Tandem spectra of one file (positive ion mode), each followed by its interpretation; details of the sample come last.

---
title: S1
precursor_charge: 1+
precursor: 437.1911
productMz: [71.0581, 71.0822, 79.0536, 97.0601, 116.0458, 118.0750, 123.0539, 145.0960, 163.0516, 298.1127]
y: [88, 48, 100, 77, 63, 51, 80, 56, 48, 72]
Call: Not annotated. It comes off at 132 s.

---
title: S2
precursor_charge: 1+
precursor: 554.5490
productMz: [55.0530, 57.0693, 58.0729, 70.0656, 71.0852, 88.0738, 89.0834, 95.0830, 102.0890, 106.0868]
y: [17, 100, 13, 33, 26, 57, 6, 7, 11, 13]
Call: Best ion formula, uncertain: C35H72NO3+. It comes off at 144 s.
Peak assignments: 55.0530 C4H7+; 57.0693 C4H9+; 71.0852 C5H11+

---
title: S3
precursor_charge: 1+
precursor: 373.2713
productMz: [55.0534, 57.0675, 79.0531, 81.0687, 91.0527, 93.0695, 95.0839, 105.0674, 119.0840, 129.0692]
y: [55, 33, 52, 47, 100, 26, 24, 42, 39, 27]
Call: C24H37O3+; most likely C24H36O3 as [M+H]+. No structure assigned. Class: Steroids and steroid derivatives. It comes off at 138 s.
Peak assignments: 55.0534 C4H7+; 79.0531 C6H7+; 81.0687 C6H9+; 91.0527 C7H7+; 93.0695 C7H9+; 95.0839 C7H11+; 119.0840 C9H11+; 129.0692 C10H9+

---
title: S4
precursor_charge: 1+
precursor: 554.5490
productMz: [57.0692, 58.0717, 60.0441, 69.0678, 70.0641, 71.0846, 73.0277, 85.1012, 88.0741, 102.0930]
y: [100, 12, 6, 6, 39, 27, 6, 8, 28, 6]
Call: Best ion formula, uncertain: C35H72NO3+. It comes off at 166 s.
Peak assignments: 57.0692 C4H9+; 71.0846 C5H11+; 73.0277 C3H5O2+; 85.1012 C6H13+

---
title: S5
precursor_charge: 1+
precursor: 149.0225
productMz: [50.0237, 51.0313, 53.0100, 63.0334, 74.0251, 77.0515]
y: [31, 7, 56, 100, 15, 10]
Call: Best ion formula, uncertain: C8H5O3+. Much of the strong signal is not assigned to this ion. It comes off at 125 s.

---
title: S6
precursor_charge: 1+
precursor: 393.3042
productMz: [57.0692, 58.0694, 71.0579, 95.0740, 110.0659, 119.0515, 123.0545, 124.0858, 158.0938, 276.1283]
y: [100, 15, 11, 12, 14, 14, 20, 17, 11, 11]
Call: Best ion formula, uncertain: C21H42N2NaO3+. Another ion of the same compound would help confirm this. It comes off at 140 s.
Peak assignments: 57.0692 C4H9+; 123.0545 C6H7N2O+

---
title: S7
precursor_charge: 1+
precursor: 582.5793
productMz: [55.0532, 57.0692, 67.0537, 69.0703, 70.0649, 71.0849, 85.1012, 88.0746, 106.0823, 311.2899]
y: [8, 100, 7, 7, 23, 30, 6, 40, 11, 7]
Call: Tentative formulas, best first: C37H76NO3+ (score 0.76, explains 62%). The first would be C37H75NO3 as [M+H]+. If C37H76NO3+: main product ions: 88.0746 C4H10NO+, 85.1012 C6H13+, 71.0849 C5H11+, 70.0649 C4H8N+, 69.0703 C5H9+, 67.0537 C5H7+, 57.0692 C4H9+, 55.0532 C4H7+. It comes off at 151 s.

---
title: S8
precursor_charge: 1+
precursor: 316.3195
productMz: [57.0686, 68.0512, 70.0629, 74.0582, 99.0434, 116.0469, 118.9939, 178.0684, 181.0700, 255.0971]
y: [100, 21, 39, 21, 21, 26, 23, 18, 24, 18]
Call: Best ion formula, uncertain: C19H42NO2+. Much of the strong signal is not assigned to this ion. It comes off at 147 s.

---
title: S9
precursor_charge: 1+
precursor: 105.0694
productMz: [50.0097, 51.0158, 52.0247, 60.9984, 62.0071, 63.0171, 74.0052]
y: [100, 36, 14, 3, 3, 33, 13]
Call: Composition C8H9+; not identified further. Much of the strong signal is not assigned to this ion. It comes off at 120 s.

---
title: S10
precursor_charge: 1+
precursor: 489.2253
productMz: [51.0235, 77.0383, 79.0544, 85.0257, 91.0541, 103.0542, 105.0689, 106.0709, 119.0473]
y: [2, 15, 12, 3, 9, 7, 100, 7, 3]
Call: By mass alone: 103.0542 C8H7+, 91.0541 C7H7+, 79.0544 C6H7+. It comes off at 163 s.

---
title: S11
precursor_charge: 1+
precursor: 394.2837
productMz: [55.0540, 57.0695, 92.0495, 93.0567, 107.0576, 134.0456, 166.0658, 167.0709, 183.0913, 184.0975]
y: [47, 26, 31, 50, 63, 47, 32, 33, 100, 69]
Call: By mass alone: 92.0495 C6H6N+, 57.0695 C4H9+, 55.0540 C4H7+. It comes off at 163 s.

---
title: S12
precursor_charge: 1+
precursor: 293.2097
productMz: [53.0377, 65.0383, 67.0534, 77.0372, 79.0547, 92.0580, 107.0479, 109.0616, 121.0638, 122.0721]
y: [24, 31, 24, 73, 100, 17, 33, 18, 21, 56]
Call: C18H29O3+; most likely C18H28O3 as [M+H]+. No structure assigned. It comes off at 134 s.
Peak assignments: 53.0377 C4H5+; 65.0383 C5H5+; 67.0534 C5H7+; 77.0372 C6H5+; 79.0547 C6H7+; 107.0479 C7H7O+; 121.0638 C8H9O+

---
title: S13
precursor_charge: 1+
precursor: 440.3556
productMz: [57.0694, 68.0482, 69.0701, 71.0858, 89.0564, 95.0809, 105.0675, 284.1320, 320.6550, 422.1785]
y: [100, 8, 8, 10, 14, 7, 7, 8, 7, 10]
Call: C22H50NO7+; most likely C22H46O7 as [M+NH4]+. No structure assigned. Class: Organooxygen compounds. This scan alone may not settle the call. It comes off at 145 s.
Peak assignments: 57.0694 C4H9+; 69.0701 C5H9+; 71.0858 C5H11+
Ranked candidates for C22H46O7 [M+NH4]+: CCCCCCCCCCOCCOCCOCCOCCOCCOCCO 47%; CC(C)CCCCCCCOCCOCCOCCOCCOCCOCCO 4%; something else 49%

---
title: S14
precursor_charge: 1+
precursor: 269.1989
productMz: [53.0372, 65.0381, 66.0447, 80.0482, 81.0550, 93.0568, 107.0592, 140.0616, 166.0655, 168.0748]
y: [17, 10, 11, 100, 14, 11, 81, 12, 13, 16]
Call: [M+H]+ of C18H24N2, probably 6PPD, CC(C)CC(C)Nc1ccc(Nc2ccccc2)cc1. Class: Organonitrogen compounds. It comes off at 112 s.
Peak assignments: 53.0372 C4H5+; 65.0381 C5H5+; 80.0482 C5H6N+; 107.0592 C6H7N2+
Ranked candidates for C18H24N2 [M+H]+: 6PPD, CC(C)CC(C)Nc1ccc(Nc2ccccc2)cc1 86%; 4-N-hexan-2-yl-1-N-phenylbenzene-1,4-diamine, CCCCC(C)Nc1ccc(Nc2ccccc2)cc1 4%; something else 10%

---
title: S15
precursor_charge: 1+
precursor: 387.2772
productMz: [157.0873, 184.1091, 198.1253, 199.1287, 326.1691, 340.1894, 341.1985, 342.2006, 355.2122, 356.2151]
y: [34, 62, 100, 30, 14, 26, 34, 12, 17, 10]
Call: Best ion formula, uncertain: C27H35N2+. Much of the strong signal is not assigned to this ion. It comes off at 168 s.

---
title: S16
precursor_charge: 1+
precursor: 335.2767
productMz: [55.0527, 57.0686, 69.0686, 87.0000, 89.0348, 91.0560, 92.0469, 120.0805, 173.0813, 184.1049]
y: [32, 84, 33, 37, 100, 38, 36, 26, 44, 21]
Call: By mass alone: 120.0805 C8H10N+, 69.0686 C5H9+, 57.0686 C4H9+, 55.0527 C4H7+. Possible markers: 120.0805 (phenylalanine immonium). It comes off at 148 s.

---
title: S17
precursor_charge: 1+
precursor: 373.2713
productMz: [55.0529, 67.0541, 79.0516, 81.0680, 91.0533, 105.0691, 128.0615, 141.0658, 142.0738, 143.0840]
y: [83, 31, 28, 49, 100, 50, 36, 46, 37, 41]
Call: C24H37O3+; most likely C24H36O3 as [M+H]+. No structure assigned. Class: Steroids and steroid derivatives. It comes off at 115 s.
Peak assignments: 55.0529 C4H7+; 67.0541 C5H7+; 81.0680 C6H9+; 91.0533 C7H7+; 105.0691 C8H9+; 143.0840 C11H11+

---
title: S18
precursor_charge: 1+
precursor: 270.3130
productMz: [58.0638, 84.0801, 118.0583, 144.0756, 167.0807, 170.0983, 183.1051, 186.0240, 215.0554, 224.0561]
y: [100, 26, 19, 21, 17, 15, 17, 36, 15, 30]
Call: Best ion formula, uncertain: C18H40N+. This scan alone may not settle the call. Much of the strong signal is not assigned to this ion. It comes off at 151 s.

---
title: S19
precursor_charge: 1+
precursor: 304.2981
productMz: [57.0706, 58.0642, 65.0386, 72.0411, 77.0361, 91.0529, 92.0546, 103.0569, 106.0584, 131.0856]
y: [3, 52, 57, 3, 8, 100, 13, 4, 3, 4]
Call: Likely Benzododecinium, CCCCCCCCCCCC[N+](C)(C)Cc1ccccc1 or a close isomer (C21H38N, [M]+). Class: Benzene and substituted derivatives. It comes off at 158 s.
Peak assignments: 58.0642 C3H8N+; 65.0386 C5H5+; 91.0529 C7H7+; 131.0856 C10H11+
Ranked candidates for C21H38N [M]+: Benzododecinium, CCCCCCCCCCCC[N+](C)(C)Cc1ccccc1 88%; something else 12%

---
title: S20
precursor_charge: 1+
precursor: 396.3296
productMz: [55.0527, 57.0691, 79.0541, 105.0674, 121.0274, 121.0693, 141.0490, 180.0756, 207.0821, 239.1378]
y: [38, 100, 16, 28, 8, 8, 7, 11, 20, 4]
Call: Best ion formula, uncertain: C20H46NO6+. It comes off at 145 s.
Peak assignments: 55.0527 C4H7+; 57.0691 C4H9+; 79.0541 C6H7+
Ranked candidates for C20H42O6 [M+NH4]+: CCCCCCOCCOCCOCCOCCOCCOCCCC 6%; 2-[2-[2-[2-(2-decoxyethoxy)ethoxy]ethoxy]ethoxy]ethanol, CCCCCCCCCCOCCOCCOCCOCCOCCO 5%; CCCCC(CC)COCCOCCOCCOCCOCCOCC (in silico) 5%; CCCCCCCCOCCOCCOCCOCCOCCOCC 3%; something else 81%

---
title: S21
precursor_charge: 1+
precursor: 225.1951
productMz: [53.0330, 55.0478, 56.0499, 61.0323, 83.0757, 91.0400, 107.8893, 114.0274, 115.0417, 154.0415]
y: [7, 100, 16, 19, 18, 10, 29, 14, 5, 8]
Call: Composition C13H25N2O+; not identified further. This scan alone may not settle the call. Much of the strong signal is not assigned to this ion. It comes off at 123 s.

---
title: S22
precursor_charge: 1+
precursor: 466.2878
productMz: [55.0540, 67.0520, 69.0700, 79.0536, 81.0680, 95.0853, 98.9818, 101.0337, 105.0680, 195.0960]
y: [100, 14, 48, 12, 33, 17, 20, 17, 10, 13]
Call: Best ion formula, uncertain: C22H45NO7P+. Class: Glycerophospholipids. This scan alone may not settle the call. It comes off at 136 s.
Peak assignments: 55.0540 C4H7+; 69.0700 C5H9+; 79.0536 C6H7+; 81.0680 C6H9+; 95.0853 C7H11+; 105.0680 C8H9+

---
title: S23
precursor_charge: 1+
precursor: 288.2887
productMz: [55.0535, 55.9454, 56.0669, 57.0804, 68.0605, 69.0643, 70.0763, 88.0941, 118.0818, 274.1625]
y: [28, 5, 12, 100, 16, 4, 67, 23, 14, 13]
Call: Composition C17H38NO2+; not identified further. This scan alone may not settle the call. Much of the strong signal is not assigned to this ion. It comes off at 126 s.

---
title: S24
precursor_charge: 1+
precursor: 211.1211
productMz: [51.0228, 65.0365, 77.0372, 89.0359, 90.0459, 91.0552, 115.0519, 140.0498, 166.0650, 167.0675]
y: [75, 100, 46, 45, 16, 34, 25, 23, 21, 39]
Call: C14H15N2+; most likely C14H14N2 as [M+H]+. No structure assigned. It comes off at 113 s.
Peak assignments: 51.0228 C4H3+; 77.0372 C6H5+; 91.0552 C7H7+; 140.0498 C10H6N+ loss of C4H9N; 166.0650 C12H8N+ loss of C2H7N
Ranked candidates for C14H14N2 [M+H]+: N,N-diphenylaziridin-1-amine, c1ccc(N(c2ccccc2)N2CC2)cc1 7%; 2-ethenyl-1,1-diphenylhydrazine, C=CNN(c1ccccc1)c1ccccc1 5%; something else 88%

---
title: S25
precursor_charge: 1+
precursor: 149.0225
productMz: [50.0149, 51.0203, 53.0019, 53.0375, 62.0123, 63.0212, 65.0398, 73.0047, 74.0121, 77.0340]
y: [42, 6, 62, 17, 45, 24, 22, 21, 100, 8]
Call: Composition C8H5O3+; not identified further. It comes off at 153 s.

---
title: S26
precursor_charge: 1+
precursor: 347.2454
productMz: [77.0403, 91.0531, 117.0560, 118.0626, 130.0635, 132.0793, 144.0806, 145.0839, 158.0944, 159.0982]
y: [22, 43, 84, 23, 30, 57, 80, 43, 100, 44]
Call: Best ion formula, uncertain: C24H31N2+. It comes off at 153 s.
Peak assignments: 91.0531 C7H7+; 130.0635 C9H8N+; 132.0793 C9H10N+; 144.0806 C10H10N+; 158.0944 C11H12N+
Ranked candidates for C24H30N2 [M+H]+: CC1=CC(C)(C)Nc2ccc(C3(C)CC(C)(C)Nc4ccccc43)cc21 16%; something else 84%

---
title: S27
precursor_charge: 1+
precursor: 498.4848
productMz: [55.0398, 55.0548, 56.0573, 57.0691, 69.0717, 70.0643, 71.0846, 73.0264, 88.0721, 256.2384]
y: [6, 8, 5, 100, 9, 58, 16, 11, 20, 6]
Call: Tentative formulas, best first: C31H64NO3+ (score 0.58, explains 47%). If C31H64NO3+: fragments: 71.0846 C5H11+, 70.0643 C4H8N+, 57.0691 C4H9+, 55.0548 C4H7+. It comes off at 159 s.

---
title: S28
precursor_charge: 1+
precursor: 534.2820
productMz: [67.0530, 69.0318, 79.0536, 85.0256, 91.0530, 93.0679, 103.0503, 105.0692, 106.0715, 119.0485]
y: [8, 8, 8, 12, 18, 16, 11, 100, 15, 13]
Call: Best ion formula, uncertain: C35H37N2O3+. The selected precursor is its M+1 isotope peak. It comes off at 163 s.

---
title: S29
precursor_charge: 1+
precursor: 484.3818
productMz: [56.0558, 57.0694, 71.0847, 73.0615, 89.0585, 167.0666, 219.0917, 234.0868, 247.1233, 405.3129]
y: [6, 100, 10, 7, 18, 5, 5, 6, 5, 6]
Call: C24H54NO8+; most likely C24H50O8 as [M+NH4]+. No structure assigned. Class: Organooxygen compounds. It comes off at 144 s.
Peak assignments: 57.0694 C4H9+; 71.0847 C5H11+; 89.0585 C4H9O2+
Ranked candidates for C24H50O8 [M+NH4]+: CCCCCCCCCCOCCOCCOCCOCCOCCOCCOCCO 50%; CC(C)CCCCCCCOCCOCCOCCOCCOCCOCCOCCO 5%; CCCCCCCCOCCOCCOCCOCCOCCOCCOCCOCC 4%; something else 41%

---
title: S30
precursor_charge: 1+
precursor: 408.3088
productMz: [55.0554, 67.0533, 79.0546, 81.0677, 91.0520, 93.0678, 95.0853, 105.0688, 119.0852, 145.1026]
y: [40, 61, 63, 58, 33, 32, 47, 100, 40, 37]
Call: C24H42NO4+; most likely C24H38O4 as [M+NH4]+. No structure assigned. It comes off at 139 s.
Peak assignments: 55.0554 C4H7+; 67.0533 C5H7+; 79.0546 C6H7+; 95.0853 C7H11+; 105.0688 C8H9+; 119.0852 C9H11+

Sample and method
Source: Antarctic bacteria
Mass spectrometer: Agilent QTOF
Project: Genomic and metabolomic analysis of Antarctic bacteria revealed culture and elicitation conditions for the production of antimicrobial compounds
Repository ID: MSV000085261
